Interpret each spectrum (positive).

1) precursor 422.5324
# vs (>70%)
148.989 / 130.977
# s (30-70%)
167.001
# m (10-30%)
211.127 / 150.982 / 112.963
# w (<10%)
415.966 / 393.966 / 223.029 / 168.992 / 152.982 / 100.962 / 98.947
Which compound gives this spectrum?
Likely inorganic or metal-containing ion. Estimated probability 0.80. RT = 13 s

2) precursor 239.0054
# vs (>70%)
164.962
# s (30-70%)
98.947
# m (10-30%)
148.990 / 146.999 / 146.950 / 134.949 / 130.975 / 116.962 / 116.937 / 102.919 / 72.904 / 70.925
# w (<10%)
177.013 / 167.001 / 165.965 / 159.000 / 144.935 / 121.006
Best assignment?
Likely inorganic or metal-containing ion. Estimated probability 0.80. RT = 20 s

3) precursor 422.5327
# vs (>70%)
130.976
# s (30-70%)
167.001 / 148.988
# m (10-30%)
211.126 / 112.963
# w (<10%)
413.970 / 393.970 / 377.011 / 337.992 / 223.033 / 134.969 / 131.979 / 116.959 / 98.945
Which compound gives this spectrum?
Likely inorganic or metal-containing ion. Estimated probability 0.80. RT = 59 s

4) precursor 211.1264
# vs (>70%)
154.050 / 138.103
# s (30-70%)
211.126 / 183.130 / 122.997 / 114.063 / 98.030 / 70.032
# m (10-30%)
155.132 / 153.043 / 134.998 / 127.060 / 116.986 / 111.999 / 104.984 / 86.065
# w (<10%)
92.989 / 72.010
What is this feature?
Mass differences fit CO to 183.130. RT = 80 s

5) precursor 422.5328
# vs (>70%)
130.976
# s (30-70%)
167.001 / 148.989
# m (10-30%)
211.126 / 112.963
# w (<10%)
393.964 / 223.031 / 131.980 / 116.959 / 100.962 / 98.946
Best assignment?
Likely inorganic or metal-containing ion. Estimated probability 0.80. RT = 95 s

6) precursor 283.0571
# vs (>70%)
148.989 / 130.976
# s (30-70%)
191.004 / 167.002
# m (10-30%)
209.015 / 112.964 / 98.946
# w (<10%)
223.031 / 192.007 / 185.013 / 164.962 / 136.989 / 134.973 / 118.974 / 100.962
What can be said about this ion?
Likely inorganic or metal-containing ion. Estimated probability 0.80. RT = 112 s

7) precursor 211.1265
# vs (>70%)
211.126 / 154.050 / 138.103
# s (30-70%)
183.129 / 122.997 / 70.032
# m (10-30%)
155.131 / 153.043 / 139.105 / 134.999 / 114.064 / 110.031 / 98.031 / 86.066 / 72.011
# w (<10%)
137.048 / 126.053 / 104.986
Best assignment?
No confident match or formula. RT = 114 s

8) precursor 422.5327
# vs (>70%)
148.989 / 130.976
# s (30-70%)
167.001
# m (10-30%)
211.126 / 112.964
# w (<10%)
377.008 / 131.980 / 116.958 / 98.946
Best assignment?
Likely inorganic or metal-containing ion. Estimated probability 0.80. RT = 130 s

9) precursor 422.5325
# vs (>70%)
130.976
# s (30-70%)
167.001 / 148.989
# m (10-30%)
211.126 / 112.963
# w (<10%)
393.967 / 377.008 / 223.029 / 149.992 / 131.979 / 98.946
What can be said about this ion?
Likely inorganic or metal-containing ion. Estimated probability 0.80. RT = 164 s

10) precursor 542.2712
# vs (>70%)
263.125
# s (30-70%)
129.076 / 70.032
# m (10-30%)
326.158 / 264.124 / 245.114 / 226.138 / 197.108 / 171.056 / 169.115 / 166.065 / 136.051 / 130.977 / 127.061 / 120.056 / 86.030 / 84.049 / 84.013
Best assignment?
Small ions: 120.056 C6H6N3+. RT = 187 s

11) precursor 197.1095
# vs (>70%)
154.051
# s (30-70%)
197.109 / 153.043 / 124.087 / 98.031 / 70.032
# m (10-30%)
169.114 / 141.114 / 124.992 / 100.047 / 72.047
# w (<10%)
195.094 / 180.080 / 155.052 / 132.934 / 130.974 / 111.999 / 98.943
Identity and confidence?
Mass differences fit CO to 169.114. RT = 197 s

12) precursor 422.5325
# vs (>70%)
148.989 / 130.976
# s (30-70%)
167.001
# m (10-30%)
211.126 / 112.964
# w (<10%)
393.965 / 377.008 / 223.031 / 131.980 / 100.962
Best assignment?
Likely inorganic or metal-containing ion. Estimated probability 0.80. RT = 203 s

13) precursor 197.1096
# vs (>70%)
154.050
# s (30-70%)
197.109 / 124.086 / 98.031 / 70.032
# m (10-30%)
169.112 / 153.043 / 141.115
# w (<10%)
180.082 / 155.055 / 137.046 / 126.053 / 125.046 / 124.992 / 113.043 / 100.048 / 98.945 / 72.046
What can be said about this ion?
No confident match or formula. RT = 234 s

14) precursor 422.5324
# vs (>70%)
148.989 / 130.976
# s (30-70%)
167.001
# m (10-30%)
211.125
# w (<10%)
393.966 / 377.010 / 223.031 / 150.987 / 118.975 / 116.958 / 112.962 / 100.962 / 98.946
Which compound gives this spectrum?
Likely inorganic or metal-containing ion. Estimated probability 0.80. RT = 241 s

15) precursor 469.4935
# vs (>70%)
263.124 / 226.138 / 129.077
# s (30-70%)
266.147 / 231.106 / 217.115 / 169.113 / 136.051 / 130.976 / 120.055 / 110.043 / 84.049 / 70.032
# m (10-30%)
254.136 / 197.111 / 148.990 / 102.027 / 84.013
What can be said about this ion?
Small ions: 120.055 C6H6N3+. RT = 246 s

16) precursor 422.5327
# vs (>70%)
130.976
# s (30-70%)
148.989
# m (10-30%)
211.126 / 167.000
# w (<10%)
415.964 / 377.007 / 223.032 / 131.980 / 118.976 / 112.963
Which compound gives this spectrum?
Likely inorganic or metal-containing ion. Estimated probability 0.80. RT = 278 s

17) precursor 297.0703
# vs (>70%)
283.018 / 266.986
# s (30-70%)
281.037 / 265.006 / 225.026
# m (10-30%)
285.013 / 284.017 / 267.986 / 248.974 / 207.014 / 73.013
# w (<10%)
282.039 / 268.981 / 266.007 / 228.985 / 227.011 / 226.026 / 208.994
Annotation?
Likely metal adduct ion. Estimated probability 0.70. RT = 285 s

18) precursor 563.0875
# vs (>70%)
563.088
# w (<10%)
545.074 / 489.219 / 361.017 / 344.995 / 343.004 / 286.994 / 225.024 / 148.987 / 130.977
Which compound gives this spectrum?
Likely inorganic or metal-containing ion. This scan alone may not settle the call. Estimated probability 0.78. RT = 309 s

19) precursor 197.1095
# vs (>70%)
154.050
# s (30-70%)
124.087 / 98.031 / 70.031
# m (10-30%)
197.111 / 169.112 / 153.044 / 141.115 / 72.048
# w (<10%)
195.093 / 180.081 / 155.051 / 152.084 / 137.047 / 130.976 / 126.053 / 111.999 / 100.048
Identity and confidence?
Not annotated. RT = 309 s

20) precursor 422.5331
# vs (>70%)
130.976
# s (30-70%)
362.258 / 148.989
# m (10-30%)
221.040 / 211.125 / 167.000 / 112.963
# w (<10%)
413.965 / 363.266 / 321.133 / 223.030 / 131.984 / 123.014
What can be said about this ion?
Likely inorganic or metal-containing ion. This scan alone may not settle the call. Estimated probability 0.78. RT = 315 s

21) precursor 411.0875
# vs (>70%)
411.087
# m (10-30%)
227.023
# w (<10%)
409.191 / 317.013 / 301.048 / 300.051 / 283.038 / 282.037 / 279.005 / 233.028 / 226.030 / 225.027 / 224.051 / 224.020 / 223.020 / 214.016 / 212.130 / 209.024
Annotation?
Likely inorganic or metal-containing ion. This scan alone may not settle the call. Estimated probability 0.78. RT = 317 s

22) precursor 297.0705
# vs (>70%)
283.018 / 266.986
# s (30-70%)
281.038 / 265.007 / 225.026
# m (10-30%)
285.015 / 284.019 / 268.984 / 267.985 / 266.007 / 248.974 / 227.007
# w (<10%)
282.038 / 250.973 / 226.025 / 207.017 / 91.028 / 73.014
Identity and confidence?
Likely metal adduct ion. Estimated probability 0.70. RT = 318 s

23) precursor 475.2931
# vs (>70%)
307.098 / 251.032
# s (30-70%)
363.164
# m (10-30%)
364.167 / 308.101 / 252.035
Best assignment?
Ion formula probably C26H35N8O+. This ion alone may not settle the call. Some main peaks are unassigned, so the spectrum may be mixed. RT = 341 s

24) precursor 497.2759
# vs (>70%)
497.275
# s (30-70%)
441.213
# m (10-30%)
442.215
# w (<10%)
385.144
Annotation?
Ion formula probably C26H34N8NaO+. This scan alone may not settle the call. Estimated probability 0.78. RT = 341 s.
Peak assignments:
- 441.213 C22H26N8NaO+ (C4H8 lost)
- 497.275 precursor

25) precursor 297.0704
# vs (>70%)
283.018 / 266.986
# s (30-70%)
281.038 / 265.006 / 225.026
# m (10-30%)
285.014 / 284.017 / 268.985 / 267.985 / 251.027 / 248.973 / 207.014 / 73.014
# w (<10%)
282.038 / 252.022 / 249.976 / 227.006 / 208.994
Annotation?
Likely metal adduct ion. Estimated probability 0.70. RT = 345 s

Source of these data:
Acquired on: impact HD
Run type: pooled QC
Data set: Human Skin Microbiome Isolates
